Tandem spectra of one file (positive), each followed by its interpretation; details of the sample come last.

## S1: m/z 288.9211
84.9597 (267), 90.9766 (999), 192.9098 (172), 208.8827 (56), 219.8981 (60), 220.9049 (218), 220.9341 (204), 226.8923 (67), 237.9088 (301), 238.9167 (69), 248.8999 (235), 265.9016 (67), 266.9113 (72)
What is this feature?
Likely inorganic or metal-containing ion. (p = 0.80). Elutes at 5 s.

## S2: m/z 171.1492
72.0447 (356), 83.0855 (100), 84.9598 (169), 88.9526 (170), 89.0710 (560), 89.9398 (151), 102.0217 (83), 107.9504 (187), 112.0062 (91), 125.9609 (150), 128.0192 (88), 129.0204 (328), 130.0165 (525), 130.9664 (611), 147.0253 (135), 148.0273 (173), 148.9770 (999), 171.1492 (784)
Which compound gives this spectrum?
Ion formula C9H19N2O+; adduct and structure open. A better scan would help confirm this. Some main peaks are unassigned, so the spectrum may be mixed. Elutes at 13 s.

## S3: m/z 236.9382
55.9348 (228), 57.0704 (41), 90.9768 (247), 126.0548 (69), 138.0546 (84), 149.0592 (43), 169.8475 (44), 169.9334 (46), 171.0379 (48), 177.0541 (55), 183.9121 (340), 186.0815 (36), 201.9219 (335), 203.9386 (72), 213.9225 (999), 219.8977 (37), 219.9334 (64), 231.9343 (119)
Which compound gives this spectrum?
Likely inorganic or metal-containing ion. (p = 0.80). Elutes at 5 s.

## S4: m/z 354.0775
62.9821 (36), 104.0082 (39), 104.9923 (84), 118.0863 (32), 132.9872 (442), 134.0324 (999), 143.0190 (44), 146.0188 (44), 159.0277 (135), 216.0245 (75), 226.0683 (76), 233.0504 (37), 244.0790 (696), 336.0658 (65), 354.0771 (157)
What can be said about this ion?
Ranked ion formulas (unconfirmed): C10H16N3O11+, score 0.28. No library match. Elutes at 18 s.

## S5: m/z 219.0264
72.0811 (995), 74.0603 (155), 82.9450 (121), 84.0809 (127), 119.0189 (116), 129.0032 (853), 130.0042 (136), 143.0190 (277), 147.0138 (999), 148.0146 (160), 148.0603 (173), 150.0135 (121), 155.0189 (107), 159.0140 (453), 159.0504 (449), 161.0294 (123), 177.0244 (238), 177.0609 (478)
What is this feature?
By mass alone: 74.0603 C3H8NO+. No formula scored well. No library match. Elutes at 16 s.

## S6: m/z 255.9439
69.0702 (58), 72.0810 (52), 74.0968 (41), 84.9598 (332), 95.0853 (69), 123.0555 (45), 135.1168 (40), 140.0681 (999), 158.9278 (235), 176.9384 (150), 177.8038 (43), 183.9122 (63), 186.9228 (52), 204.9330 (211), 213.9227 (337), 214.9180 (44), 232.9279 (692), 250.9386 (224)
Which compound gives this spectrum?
Likely inorganic or metal-containing ion. (p = 0.80). Elutes at 11 s.

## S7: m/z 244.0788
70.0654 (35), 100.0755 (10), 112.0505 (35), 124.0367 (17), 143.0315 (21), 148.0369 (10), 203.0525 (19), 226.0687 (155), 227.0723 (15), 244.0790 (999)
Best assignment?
[M+Na]+ of C8H15NO6; a weak lead is N-acetylglucosamine, CC(=O)NC1C(O)OC(CO)C(O)C1O or something close to it. (p = 0.55). Elutes at 18 s.
Candidates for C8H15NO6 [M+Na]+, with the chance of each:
- N-acetylglucosamine, CC(=O)NC1C(O)OC(CO)C(O)C1O (0.36)
- N-Acetyl-D-Mannosamine, CC(=O)NC(C=O)C(O)C(O)C(O)CO (0.12)
- something else (0.52)
Peak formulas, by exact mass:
- 70.0654 C4H8N+
- 100.0755 C5H10NO+
- 124.0367 C4H7NNaO2+
- 143.0315 C4H8NaO4+
- 203.0525 C6H12NaO6+
- 226.0687 C8H13NNaO5+
- 244.0790 C8H15NNaO6+ (precursor)

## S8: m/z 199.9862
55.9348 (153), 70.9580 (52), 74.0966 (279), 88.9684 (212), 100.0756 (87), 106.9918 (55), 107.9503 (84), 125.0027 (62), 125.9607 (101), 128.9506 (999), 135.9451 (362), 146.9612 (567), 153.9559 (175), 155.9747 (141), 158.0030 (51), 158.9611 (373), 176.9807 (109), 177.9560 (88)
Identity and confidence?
Likely inorganic or metal-containing ion. (p = 0.80). Elutes at 5 s.

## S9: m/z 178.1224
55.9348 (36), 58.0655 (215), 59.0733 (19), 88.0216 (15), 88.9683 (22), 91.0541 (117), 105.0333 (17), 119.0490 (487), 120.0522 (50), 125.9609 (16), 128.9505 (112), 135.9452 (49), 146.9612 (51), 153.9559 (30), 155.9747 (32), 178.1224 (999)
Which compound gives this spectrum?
Likely trimethyl(phenacyl)azanium, C[N+](C)(C)CC(=O)c1ccccc1 (C11H16NO, [M]+). (p = 0.76). Elutes at 4 s.
Candidates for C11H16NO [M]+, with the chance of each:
- trimethyl(phenacyl)azanium, C[N+](C)(C)CC(=O)c1ccccc1 (0.76)
- something else (0.24)
Peak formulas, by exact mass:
- 58.0655 C3H8N+ dimethyliminium
- 91.0541 C7H7+
- 119.0490 C8H7O+
- 178.1224 C11H16NO+ (precursor)

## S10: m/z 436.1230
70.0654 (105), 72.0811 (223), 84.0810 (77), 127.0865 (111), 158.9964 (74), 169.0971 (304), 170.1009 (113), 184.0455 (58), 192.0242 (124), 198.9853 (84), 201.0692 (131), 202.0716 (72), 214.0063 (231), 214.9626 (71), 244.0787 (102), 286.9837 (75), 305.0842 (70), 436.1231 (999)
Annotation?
By mass alone: 84.0810 C5H10N+, 72.0811 C4H10N+, 70.0654 C4H8N+. Possible markers: 84.0810 (lysine or pipecolate immonium), 70.0654 (proline immonium). No formula scored well. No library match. Elutes at 18 s.

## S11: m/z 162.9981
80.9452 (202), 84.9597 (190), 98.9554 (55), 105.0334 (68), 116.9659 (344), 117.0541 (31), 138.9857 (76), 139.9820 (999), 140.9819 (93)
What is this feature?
Likely inorganic or metal-containing ion. (p = 0.80). Elutes at 5 s.

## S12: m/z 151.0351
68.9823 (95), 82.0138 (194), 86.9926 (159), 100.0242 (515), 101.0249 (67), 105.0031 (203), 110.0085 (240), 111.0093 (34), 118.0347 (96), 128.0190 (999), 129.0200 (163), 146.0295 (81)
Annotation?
Likely magnesium adduct ion: MgC5H7N2O2+. (p = 0.79). Elutes at 14 s.

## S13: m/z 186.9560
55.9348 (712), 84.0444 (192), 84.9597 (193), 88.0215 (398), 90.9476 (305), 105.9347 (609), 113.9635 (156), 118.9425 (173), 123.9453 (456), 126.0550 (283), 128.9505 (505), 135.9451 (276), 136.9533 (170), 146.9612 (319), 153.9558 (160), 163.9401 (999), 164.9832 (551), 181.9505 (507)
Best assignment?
Likely inorganic or metal-containing ion. (p = 0.80). Elutes at 7 s.

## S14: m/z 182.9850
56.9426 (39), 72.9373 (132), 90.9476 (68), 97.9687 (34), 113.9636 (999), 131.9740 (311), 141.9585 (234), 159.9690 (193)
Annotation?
Likely inorganic or metal-containing ion. (p = 0.80). Elutes at 5 s.

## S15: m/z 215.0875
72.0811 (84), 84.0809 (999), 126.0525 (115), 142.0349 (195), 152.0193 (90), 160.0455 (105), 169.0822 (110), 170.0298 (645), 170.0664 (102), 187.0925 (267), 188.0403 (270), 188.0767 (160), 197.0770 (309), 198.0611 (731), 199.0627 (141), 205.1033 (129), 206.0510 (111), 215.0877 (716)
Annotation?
Losses from the precursor: NH3 to 198.0611, H2O to 197.0770, CO to 187.0925, C2H7N to 170.0298. No formula scored well. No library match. Elutes at 14 s.

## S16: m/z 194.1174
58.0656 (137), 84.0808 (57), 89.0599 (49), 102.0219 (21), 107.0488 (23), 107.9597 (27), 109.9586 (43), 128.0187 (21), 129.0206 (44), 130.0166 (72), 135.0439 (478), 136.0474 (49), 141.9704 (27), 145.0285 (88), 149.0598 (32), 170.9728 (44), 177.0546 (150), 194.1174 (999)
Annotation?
Best ion formula, uncertain: C11H16NO2+. (p = 0.79). Elutes at 13 s.
Candidates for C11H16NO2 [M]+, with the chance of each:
- (4-carboxyphenyl)methyl-trimethylazanium, C[N+](C)(C)Cc1ccc(C(=O)O)cc1 (0.16)
- something else (0.84)
Peak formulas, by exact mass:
- 58.0656 C3H8N+
- 84.0808 C5H10N+
- 107.0488 C7H7O+
- 135.0439 C8H7O2+
- 149.0598 C9H9O2+
- 194.1174 C11H16NO2+ (precursor)

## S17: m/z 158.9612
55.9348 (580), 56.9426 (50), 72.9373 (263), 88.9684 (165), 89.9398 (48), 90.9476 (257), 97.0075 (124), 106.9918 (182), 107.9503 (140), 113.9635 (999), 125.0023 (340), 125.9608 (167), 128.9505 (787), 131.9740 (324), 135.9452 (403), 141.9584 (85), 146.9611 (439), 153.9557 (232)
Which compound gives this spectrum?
Likely inorganic or metal-containing ion. (p = 0.80). Elutes at 4 s.

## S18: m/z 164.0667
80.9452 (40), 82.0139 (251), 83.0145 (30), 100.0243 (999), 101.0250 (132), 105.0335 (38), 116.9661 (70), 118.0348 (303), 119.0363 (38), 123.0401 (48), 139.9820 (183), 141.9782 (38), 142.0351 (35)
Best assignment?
Likely magnesium adduct ion: MgC6H10N3O+. (p = 0.87). Elutes at 13 s.

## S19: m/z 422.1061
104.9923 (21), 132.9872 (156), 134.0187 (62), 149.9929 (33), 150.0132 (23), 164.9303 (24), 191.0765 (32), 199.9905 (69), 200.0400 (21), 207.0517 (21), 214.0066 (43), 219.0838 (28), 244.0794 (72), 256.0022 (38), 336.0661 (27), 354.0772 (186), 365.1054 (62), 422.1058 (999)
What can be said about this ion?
No formula scored well. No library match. Elutes at 17 s.

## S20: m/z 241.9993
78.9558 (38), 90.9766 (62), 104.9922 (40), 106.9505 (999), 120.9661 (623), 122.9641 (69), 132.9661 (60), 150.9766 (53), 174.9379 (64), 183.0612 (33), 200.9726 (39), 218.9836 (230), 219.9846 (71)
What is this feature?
Likely inorganic or metal-containing ion. (p = 0.80). Elutes at 15 s.

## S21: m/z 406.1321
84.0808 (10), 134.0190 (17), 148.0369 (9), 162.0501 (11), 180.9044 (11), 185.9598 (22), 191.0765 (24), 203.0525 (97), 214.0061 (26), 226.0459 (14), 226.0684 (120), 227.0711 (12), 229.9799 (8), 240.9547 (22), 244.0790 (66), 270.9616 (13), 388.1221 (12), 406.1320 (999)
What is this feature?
Likely formula C14H25NO11 ([M+Na]+, ion C14H25NNaO11+). (p = 0.86). Elutes at 17 s.
Candidates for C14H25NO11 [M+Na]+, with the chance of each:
- CC(=O)NC1C(CO)OC(O)C(O)C1OC1OC(CO)C(O)C(O)C1O (0.14)
- Glycan Lacto-N-biose, CC(=O)NC1C(O)OC(CO)C(O)C1OC1OC(CO)C(O)C(O)C1O (0.08)
- GlcNAcbeta1-3Galbeta, CC(=O)NC1C(OC2C(O)C(O)OC(CO)C2O)OC(CO)C(O)C1O (0.06)
- beta-GalNAc-(1->4)-Gal, CC(=O)NC1C(OC2C(CO)OC(O)C(O)C2O)OC(CO)C(O)C1O (0.04)
- beta-Galp-(1->6)-GlcNAcp, CC(=O)NC1C(O)OC(COC2OC(CO)C(O)C(O)C2O)C(O)C1O (0.03)
- something else (0.65)
Peak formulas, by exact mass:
- 84.0808 C5H10N+
- 148.0369 C6H7NNaO2+
- 203.0525 C6H12NaO6+
- 226.0684 C8H13NNaO5+
- 244.0790 C8H15NNaO6+
- 388.1221 C14H23NNaO10+
- 406.1320 C14H25NNaO11+ (precursor)

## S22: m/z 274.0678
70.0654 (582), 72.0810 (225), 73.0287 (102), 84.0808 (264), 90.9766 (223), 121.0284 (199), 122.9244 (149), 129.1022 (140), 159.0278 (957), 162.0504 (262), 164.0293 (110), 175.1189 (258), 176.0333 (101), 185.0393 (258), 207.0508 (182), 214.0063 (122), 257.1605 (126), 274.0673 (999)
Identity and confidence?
By mass alone: 84.0808 C5H10N+, 73.0287 C3H5O2+, 72.0810 C4H10N+, 70.0654 C4H8N+. Possible markers: 84.0808 (lysine or pipecolate immonium), 70.0654 (proline immonium). No formula scored well. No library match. Elutes at 17 s.

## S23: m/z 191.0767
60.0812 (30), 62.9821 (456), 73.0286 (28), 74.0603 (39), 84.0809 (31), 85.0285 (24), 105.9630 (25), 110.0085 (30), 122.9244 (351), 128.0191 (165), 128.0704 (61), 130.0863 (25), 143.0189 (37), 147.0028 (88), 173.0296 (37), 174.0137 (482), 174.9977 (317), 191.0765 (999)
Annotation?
No formula scored well. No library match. Elutes at 16 s.

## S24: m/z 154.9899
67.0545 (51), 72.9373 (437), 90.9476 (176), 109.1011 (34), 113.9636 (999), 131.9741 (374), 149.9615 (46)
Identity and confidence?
Likely inorganic or metal-containing ion. (p = 0.80). Elutes at 5 s.

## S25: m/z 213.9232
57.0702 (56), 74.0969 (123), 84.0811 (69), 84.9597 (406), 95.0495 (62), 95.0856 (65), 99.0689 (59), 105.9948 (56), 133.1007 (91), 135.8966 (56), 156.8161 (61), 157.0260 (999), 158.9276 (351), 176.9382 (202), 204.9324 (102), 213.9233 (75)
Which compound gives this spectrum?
Likely inorganic or metal-containing ion. (p = 0.80). Elutes at 9 s.

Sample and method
Species: Mus musculus
MS platform: Q Exactive
Strain: C57BL/6N
Method: C18 UHPLC, Q Exactive, positive mode
Material: feces
Title: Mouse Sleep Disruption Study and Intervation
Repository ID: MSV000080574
